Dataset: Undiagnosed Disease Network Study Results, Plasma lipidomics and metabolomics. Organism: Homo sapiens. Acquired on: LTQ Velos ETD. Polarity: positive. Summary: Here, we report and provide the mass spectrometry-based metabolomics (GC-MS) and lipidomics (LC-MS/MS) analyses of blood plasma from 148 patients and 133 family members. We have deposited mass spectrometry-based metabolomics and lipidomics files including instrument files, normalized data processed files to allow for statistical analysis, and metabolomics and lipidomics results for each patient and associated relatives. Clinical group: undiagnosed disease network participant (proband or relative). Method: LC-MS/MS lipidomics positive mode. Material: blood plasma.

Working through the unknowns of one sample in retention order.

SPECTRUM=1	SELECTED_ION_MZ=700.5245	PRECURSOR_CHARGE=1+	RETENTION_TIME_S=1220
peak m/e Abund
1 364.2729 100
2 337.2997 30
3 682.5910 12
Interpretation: Ion formula probably C39H75NO7P+. Confidence 0.71.

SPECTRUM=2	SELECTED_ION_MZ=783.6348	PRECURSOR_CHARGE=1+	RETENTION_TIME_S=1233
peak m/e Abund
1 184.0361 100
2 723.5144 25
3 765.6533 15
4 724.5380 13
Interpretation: Ion C45H88N2O6P+, likely [M+H]+ of C45H87N2O6P; structure open. This scan alone may not settle the call. Confidence 0.88.
Peak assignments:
- m/z 184.0361 C4H11NO5P+

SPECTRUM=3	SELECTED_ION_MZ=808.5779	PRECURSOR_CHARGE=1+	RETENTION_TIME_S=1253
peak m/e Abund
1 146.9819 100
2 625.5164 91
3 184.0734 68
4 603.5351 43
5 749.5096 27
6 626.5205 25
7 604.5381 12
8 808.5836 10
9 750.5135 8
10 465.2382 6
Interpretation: A weak lead: PC 36:2, C44H84NO8P, [M+Na]+. This scan alone may not settle the call. Confidence 0.65.
Peak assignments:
- m/z 808.5836 C44H84NNaO8P+ (precursor)
- m/z 749.5096 C41H75NaO8P+ loss of C3H9N
- m/z 465.2382 C23H39NaO6P+
- m/z 146.9819 C2H5NaO4P+

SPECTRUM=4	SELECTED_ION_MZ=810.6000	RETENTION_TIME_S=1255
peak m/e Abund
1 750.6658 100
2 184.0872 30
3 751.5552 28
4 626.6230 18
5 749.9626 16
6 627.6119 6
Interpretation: Ion formula probably C46H85NO8P+. This scan alone may not settle the call. Much of the strong signal is not assigned to this ion.

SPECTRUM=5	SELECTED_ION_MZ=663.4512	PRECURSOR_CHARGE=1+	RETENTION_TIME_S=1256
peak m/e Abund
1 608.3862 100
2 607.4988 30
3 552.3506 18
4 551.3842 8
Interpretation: Ion formula C42H64O4P+; adduct and structure open. This scan alone may not settle the call. Much of the strong signal is not assigned to this ion.

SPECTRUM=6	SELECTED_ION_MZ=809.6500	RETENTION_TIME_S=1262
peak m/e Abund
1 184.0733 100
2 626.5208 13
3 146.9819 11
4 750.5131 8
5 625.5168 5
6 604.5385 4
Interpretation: A weak lead: SM 42:4;O2, C47H89N2O6P, [M+H]+. This scan alone may not settle the call. Confidence 0.60.
Peak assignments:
- m/z 184.0733 C5H15NO4P+

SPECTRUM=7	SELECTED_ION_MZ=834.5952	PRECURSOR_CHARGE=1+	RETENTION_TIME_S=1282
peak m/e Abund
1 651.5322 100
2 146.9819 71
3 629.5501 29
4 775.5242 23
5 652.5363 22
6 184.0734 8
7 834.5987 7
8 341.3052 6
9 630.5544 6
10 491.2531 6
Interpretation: Ion formula probably C46H86NNaO8P+. Confidence 0.59.
Peak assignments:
- m/z 834.5987 C46H86NNaO8P+ (precursor)
- m/z 775.5242 C43H77NaO8P+ loss of C3H9N
- m/z 491.2531 C25H41NaO6P+
- m/z 341.3052 C21H41O3+
- m/z 146.9819 C2H5NaO4P+

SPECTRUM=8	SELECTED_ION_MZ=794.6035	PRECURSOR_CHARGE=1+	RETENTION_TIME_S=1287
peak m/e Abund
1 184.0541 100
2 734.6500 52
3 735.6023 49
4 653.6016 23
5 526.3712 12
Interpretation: Ion formula probably C46H85NO7P+. This scan alone may not settle the call. Much of the strong signal is not assigned to this ion.
